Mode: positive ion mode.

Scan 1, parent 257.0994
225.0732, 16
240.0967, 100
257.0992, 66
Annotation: Ion C16H17OS+, likely [M+H]+ of C16H16OS; structure open. Eluted at 9.6 min.
Annotated peaks: m/z 225.0732 C15H13S+ (loss of CH4O); m/z 240.0967 C16H16S+•; m/z 257.0992 C16H17OS+ (precursor)
Ranked candidates for C16H16OS [M+H]+: 0.04 3-ethyl-8-methyl-6H-benzo[c]thiochromene 5-oxide, CCc1ccc2c(c1)S(=O)Cc1cc(C)ccc1-2; 0.03 2,9,9-trimethylthioxanthene 10-oxide, Cc1ccc2c(c1)C(C)(C)c1ccccc1S2=O; 0.03 CCc1ccc2c(c1)S(=O)c1cc(CC)ccc1-2 (in silico); 0.90 none of these

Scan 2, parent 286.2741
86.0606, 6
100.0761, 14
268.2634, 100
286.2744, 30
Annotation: Ion C17H36NO2+, likely [M+H]+ of C17H35NO2; structure open. Eluted at 9.6 min.
Annotated peaks: m/z 86.0606 C4H8NO+; m/z 100.0761 C5H10NO+ (loss of C12H26O); m/z 268.2634 C17H34NO+ (loss of H2O); m/z 286.2744 C17H36NO2+ (precursor)

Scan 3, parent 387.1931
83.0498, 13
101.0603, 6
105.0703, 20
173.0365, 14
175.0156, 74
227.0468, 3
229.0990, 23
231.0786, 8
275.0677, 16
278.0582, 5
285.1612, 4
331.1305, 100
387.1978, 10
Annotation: Neutral losses: C4H8 to 331.1305. By mass alone: 105.0703 C8H9+, 101.0603 C5H9O2+, 83.0498 C5H7O+. Eluted at 9.6 min.

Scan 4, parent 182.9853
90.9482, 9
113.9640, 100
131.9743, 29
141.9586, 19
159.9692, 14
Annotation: Reads as inorganic or metal-containing ion. Eluted at 9.7 min.

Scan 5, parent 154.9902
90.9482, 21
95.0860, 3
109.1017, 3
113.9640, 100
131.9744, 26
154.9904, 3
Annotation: Likely iron adduct ion: FeC4H7N2O+. Eluted at 9.7 min.

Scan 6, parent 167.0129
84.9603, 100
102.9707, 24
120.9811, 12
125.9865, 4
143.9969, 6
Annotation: Reads as inorganic or metal-containing ion. Eluted at 9.8 min.

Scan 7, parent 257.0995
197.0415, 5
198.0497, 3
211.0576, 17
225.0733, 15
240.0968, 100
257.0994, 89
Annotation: Ion C16H17OS+, likely [M+H]+ of C16H16OS; structure open. Eluted at 9.8 min.
Annotated peaks: m/z 197.0415 C13H9S+ (loss of C3H8O); m/z 211.0576 C14H11S+ (loss of C2H6O); m/z 225.0733 C15H13S+ (loss of CH4O); m/z 240.0968 C16H16S+•; m/z 257.0994 C16H17OS+ (precursor)
Ranked candidates for C16H16OS [M+H]+: 0.04 3-ethyl-8-methyl-6H-benzo[c]thiochromene 5-oxide, CCc1ccc2c(c1)S(=O)Cc1cc(C)ccc1-2; 0.03 2,9,9-trimethylthioxanthene 10-oxide, Cc1ccc2c(c1)C(C)(C)c1ccccc1S2=O; 0.03 CCc1ccc2c(c1)S(=O)c1cc(CC)ccc1-2 (in silico); 0.90 none of these

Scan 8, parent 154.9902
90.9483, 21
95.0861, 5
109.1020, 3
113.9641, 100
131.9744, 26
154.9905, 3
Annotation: Likely iron adduct ion: FeC4H7N2O+. Eluted at 9.8 min.

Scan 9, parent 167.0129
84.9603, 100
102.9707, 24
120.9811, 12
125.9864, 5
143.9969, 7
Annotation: Reads as inorganic or metal-containing ion. Eluted at 9.9 min.

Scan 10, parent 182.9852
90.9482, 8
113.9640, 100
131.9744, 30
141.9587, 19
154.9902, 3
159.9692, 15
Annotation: Reads as inorganic or metal-containing ion. Eluted at 9.9 min.

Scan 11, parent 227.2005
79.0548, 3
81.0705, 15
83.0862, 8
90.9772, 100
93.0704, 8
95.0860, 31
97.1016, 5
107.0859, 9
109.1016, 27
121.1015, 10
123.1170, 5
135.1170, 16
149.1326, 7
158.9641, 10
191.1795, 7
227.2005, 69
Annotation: Ion C14H27O2+, likely [M+H]+ of C14H26O2; structure open. Eluted at 9.9 min.

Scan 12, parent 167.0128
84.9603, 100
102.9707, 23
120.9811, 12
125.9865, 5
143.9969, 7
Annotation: Reads as inorganic or metal-containing ion. Eluted at 10.0 min.

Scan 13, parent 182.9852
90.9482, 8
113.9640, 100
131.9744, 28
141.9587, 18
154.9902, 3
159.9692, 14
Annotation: Reads as inorganic or metal-containing ion. Eluted at 10.0 min.

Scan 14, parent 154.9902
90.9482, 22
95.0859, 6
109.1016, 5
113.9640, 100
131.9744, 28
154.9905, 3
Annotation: Likely iron adduct ion: FeC4H7N2O+. Eluted at 10.1 min.

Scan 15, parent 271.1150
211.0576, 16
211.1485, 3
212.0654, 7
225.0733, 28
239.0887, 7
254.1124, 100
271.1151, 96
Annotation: Neutral losses: C2H6O to 225.0733. Eluted at 10.1 min.

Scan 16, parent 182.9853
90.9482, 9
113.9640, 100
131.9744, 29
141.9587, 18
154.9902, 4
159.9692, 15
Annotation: Reads as inorganic or metal-containing ion. Eluted at 10.1 min.

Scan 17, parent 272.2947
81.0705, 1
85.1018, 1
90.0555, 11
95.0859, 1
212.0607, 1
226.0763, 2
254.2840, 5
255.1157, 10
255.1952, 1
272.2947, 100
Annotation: Ion formula probably C17H38NO+. Eluted at 10.1 min.

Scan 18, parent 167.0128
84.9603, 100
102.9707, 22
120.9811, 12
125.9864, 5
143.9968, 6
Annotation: Reads as inorganic or metal-containing ion. Eluted at 10.2 min.

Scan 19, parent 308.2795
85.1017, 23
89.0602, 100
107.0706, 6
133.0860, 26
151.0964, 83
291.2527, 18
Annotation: [M+NH4]+ of C16H34O4; a weak lead is 2-[2-(2-decoxyethoxy)ethoxy]ethanol, CCCCCCCCCCOCCOCCOCCO or something close to it. Likely class: Organooxygen compounds. Eluted at 10.3 min.
Annotated peaks: m/z 85.1017 C6H13+; m/z 107.0706 C4H11O3+; m/z 151.0964 C6H15O4+ (loss of C10H23N)
Ranked candidates for C16H34O4 [M+NH4]+: 0.56 2-[2-(2-decoxyethoxy)ethoxy]ethanol, CCCCCCCCCCOCCOCCOCCO; 0.11 2-[2-[2-(8-methylnonoxy)ethoxy]ethoxy]ethanol, CC(C)CCCCCCCOCCOCCOCCO; 0.33 none of these

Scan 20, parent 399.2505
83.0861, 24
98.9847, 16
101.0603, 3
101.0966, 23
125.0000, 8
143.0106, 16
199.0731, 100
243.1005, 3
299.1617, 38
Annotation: Likely Tri(butoxyethyl)phosphate, CCCCOCCOP(=O)(OCCOCCCC)OCCOCCCC (C18H39O7P, [M+H]+). Likely class: Organic phosphoric acids and derivatives. Eluted at 10.5 min.
Annotated peaks: m/z 83.0861 C6H11+; m/z 98.9847 H4O4P+; m/z 101.0966 C6H13O+ (piece *CCOCCCC); m/z 125.0000 C2H6O4P+; m/z 143.0106 C2H8O5P+; m/z 199.0731 C6H16O5P+; m/z 299.1617 C12H28O6P+ (piece *OP(=O)(OCCOCCCC)OCCOCCCC)
Ranked candidates for C18H39O7P [M+H]+: 0.90 Tri(butoxyethyl)phosphate, CCCCOCCOP(=O)(OCCOCCCC)OCCOCCCC; 0.10 none of these

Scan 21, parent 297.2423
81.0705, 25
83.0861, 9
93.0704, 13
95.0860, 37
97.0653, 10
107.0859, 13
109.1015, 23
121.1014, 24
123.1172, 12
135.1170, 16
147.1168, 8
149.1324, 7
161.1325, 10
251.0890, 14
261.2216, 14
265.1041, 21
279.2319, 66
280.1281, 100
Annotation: Composition C18H33O3+; not identified further. Eluted at 10.5 min.
Annotated peaks: m/z 81.0705 C6H9+; m/z 83.0861 C6H11+; m/z 93.0704 C7H9+; m/z 95.0860 C7H11+; m/z 97.0653 C6H9O+; m/z 107.0859 C8H11+ (loss of C10H22O3); m/z 109.1015 C8H13+ (loss of C10H20O3); m/z 121.1014 C9H13+ (loss of C9H20O3); m/z 123.1172 C9H15+ (loss of C9H18O3); m/z 135.1170 C10H15+ (loss of C8H18O3); m/z 147.1168 C11H15+ (loss of C7H18O3); m/z 149.1324 C11H17+ (loss of C7H16O3); m/z 161.1325 C12H17+ (loss of C6H16O3); m/z 261.2216 C18H29O+ (loss of 2 H2O); m/z 279.2319 C18H31O2+ (loss of H2O)

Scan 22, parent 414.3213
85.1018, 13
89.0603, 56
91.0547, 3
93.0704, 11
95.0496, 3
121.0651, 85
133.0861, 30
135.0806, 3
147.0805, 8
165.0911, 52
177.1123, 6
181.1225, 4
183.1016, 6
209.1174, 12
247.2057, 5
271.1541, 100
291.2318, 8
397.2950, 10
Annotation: Ion C23H44NO5+, likely [M+NH4]+ of C23H40O5; structure open. Eluted at 10.7 min.
Annotated peaks: m/z 85.1018 C6H13+; m/z 93.0704 C7H9+; m/z 121.0651 C8H9O+; m/z 147.0805 C10H11O+; m/z 165.0911 C10H13O2+; m/z 181.1225 C11H17O2+; m/z 183.1016 C10H15O3+; m/z 209.1174 C12H17O3+; m/z 271.1541 C14H23O5+ (loss of C9H21N); m/z 397.2950 C23H41O5+ (loss of NH3)
Ranked candidates for C23H40O5 [M+NH4]+: 0.30 CCCCCCC(C)(C)c1ccc(OCCOCCOCCOCCO)cc1; 0.70 none of these

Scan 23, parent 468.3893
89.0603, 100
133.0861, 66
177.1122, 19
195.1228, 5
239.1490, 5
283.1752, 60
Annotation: Ion C24H54NO7+, likely [M+NH4]+ of C24H50O7; structure open. Likely class: Organooxygen compounds. Eluted at 10.7 min.
Annotated peaks: m/z 195.1228 C8H19O5+; m/z 239.1490 C10H23O6+; m/z 283.1752 C12H27O7+ (loss of C12H27N)
Ranked candidates for C24H50O7 [M+NH4]+: 0.38 Hexaethylene glycol monododecyl ether, CCCCCCCCCCCCOCCOCCOCCOCCOCCOCCO; 0.05 CCCCCCCCCCC(C)OCCOCCOCCOCCOCCOCCO (in silico); 0.57 none of these

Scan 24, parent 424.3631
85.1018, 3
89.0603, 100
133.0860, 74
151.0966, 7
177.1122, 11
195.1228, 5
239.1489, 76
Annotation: [M+NH4]+ of C22H46O6; probably Laureth-5, CCCCCCCCCCCCOCCOCCOCCOCCOCCO or a near isomer. Likely class: Organooxygen compounds. Eluted at 10.8 min.
Annotated peaks: m/z 151.0966 C6H15O4+; m/z 195.1228 C8H19O5+; m/z 239.1489 C10H23O6+ (loss of C12H27N)
Ranked candidates for C22H46O6 [M+NH4]+: 0.80 Laureth-5, CCCCCCCCCCCCOCCOCCOCCOCCOCCO; 0.20 none of these

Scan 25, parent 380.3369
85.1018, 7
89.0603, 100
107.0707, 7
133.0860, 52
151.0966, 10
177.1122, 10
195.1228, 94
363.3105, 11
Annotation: [M+NH4]+ of C20H42O5; a weak lead is 3,6,9,12-Tetraoxatetracosan-1-ol, CCCCCCCCCCCCOCCOCCOCCOCCO or something close to it. Likely class: Organooxygen compounds. Eluted at 10.8 min.
Annotated peaks: m/z 85.1018 C6H13+; m/z 107.0707 C4H11O3+; m/z 151.0966 C6H15O4+; m/z 195.1228 C8H19O5+ (loss of C12H27N)
Ranked candidates for C20H42O5 [M+NH4]+: 0.69 3,6,9,12-Tetraoxatetracosan-1-ol, CCCCCCCCCCCCOCCOCCOCCOCCO; 0.09 2-[2-[2-(2-dodecan-2-yloxyethoxy)ethoxy]ethoxy]ethanol, CCCCCCCCCCC(C)OCCOCCOCCOCCO; 0.06 2-[2-[2-(2-dodecan-3-yloxyethoxy)ethoxy]ethoxy]ethanol, CCCCCCCCCC(CC)OCCOCCOCCOCCO; 0.16 none of these

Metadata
Acquired on: Q Exactive
Sample metadata: method: positive mode; run type: blank
Study: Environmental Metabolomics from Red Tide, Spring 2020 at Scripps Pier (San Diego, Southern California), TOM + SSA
